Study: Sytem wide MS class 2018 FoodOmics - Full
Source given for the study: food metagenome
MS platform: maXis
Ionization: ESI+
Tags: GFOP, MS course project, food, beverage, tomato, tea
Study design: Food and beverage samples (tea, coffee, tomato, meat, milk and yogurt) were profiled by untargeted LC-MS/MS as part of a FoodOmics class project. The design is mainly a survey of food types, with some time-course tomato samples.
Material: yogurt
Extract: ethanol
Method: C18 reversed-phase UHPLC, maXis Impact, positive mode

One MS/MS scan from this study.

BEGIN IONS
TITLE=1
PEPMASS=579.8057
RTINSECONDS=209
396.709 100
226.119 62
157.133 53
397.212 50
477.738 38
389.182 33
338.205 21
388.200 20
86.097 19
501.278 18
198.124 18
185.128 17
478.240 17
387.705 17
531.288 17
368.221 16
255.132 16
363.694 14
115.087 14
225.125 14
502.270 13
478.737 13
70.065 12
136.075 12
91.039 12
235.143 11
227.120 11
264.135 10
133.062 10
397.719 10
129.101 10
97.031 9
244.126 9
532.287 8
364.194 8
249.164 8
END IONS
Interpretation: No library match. No confident formula. Low-mass fragments fit 115.087 C5H11N2O+, 91.039 C3H7O3+, 86.097 C5H12N+, 70.065 C4H8N+.
